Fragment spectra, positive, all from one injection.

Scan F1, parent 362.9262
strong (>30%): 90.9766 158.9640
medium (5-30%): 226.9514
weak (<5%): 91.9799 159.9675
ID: Likely salt cluster ion: C5H5O10Na6+. (p = 0.94). Retention time: 0.3 min.

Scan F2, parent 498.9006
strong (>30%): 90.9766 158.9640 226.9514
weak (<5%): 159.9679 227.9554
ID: Likely salt cluster ion: C7H3O10F6Na6+. (p = 0.96). Retention time: 0.3 min.

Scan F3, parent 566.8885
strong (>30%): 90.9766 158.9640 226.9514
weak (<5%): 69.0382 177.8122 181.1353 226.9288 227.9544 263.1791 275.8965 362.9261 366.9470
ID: Reads as inorganic or metal-containing ion. (p = 0.80). Retention time: 0.3 min.

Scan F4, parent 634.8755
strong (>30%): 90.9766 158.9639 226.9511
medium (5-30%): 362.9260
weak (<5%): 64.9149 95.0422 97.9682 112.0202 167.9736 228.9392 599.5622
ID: Reads as inorganic or metal-containing ion. (p = 0.80). Retention time: 0.3 min.

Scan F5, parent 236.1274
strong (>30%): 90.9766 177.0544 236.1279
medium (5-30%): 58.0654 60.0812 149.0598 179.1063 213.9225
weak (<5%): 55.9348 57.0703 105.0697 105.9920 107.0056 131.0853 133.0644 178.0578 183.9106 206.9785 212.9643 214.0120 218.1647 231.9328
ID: Ion formula probably C13H18NO3+. Retention time: 0.3 min.

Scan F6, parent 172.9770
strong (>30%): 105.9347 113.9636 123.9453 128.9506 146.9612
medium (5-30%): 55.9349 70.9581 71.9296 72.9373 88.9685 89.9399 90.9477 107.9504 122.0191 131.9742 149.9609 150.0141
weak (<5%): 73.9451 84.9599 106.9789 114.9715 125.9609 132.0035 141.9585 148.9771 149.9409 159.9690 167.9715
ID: Reads as inorganic or metal-containing ion. (p = 0.80). Retention time: 0.3 min.

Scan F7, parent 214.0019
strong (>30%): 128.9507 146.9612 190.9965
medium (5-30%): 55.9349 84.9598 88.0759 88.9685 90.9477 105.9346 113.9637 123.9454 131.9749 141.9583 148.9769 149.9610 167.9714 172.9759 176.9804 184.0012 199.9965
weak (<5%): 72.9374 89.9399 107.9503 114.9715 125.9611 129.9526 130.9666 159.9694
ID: Reads as inorganic or metal-containing ion. (p = 0.80). Retention time: 0.3 min.

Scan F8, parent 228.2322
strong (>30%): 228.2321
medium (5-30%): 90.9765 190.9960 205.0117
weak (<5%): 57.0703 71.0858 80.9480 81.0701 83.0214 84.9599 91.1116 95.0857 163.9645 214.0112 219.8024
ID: Ion formula probably C14H30NO+. A better scan would help confirm this. Retention time: 0.3 min.

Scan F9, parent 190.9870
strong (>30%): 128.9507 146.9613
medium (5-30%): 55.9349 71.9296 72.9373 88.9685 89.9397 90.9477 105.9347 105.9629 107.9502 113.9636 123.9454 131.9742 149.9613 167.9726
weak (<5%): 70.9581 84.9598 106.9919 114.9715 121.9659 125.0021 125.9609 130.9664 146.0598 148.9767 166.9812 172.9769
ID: Reads as inorganic or metal-containing ion. (p = 0.80). Retention time: 0.3 min.

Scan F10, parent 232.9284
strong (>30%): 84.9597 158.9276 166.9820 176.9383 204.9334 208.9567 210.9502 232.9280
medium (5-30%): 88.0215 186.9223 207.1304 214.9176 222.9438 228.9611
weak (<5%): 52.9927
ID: Reads as inorganic or metal-containing ion. (p = 0.80). Retention time: 0.4 min.

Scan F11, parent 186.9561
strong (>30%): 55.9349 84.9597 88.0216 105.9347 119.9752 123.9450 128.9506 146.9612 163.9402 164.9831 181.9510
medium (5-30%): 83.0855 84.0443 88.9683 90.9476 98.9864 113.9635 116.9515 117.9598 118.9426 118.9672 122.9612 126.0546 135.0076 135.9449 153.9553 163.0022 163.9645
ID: Reads as inorganic or metal-containing ion. (p = 0.80). Retention time: 0.4 min.

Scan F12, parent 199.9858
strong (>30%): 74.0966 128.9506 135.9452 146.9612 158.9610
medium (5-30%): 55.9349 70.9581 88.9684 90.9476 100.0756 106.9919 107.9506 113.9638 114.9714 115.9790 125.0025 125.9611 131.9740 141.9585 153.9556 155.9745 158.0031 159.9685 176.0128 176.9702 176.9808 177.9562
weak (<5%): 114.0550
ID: Reads as inorganic or metal-containing ion. (p = 0.80). Retention time: 0.4 min.

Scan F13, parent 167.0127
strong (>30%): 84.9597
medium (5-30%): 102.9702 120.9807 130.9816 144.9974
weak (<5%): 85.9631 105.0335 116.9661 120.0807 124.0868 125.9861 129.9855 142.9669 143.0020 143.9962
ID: Reads as inorganic or metal-containing ion. (p = 0.80). Retention time: 0.5 min.

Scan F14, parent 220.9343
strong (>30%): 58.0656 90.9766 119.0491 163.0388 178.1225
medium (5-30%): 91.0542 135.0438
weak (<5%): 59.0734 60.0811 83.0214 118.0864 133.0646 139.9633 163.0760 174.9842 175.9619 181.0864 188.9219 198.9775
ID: No confident formula. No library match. Retention time: 0.5 min.

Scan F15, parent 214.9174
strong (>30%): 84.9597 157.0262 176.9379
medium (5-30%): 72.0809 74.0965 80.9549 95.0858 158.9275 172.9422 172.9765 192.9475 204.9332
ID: Reads as inorganic or metal-containing ion. (p = 0.80). Retention time: 0.6 min.

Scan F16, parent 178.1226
strong (>30%): 119.0491 [C8H7O+ (piece *CC(=O)c1ccccc1)] 178.1225 [C11H16NO+ precursor]
medium (5-30%): 58.0655 [C3H8N+ dimethyliminium] 91.0542 [C7H7+ (loss of C4H9NO)] 128.9506 135.9452 146.9611
weak (<5%): 55.9348 59.0734 70.9581 72.9375 73.0286 88.0215 88.9683 90.9476 102.9482 107.9502 113.9638 120.0524 125.9608 129.9517 131.9739 132.9693 147.0435 153.9558 155.9747 158.9609 160.0391
ID: [M]+ of C11H16NO, probably trimethyl(phenacyl)azanium, C[N+](C)(C)CC(=O)c1ccccc1. (p = 0.75). Retention time: 0.8 min.
Possible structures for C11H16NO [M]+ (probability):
- trimethyl(phenacyl)azanium, C[N+](C)(C)CC(=O)c1ccccc1 0.75
- other 0.25

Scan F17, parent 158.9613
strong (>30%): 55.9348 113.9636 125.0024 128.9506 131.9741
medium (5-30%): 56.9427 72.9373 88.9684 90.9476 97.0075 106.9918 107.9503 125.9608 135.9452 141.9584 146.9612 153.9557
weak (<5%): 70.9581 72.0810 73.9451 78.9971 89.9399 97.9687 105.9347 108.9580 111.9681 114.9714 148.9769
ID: Reads as inorganic or metal-containing ion. (p = 0.80). Retention time: 0.8 min.

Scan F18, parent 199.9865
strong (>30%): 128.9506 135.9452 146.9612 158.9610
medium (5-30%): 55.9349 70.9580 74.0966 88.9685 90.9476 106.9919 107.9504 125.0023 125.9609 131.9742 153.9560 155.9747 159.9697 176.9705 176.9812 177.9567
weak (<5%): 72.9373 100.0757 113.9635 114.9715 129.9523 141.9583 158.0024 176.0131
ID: Reads as inorganic or metal-containing ion. (p = 0.80). Retention time: 0.8 min.

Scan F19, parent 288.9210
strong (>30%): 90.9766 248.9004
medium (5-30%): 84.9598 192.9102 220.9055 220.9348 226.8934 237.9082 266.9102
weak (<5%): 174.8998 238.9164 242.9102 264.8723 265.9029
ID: Reads as inorganic or metal-containing ion. (p = 0.80). Retention time: 0.8 min.

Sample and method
Acquired on: Q Exactive
Method: C18 UHPLC, Q Exactive, positive mode
Run type: blank
Project: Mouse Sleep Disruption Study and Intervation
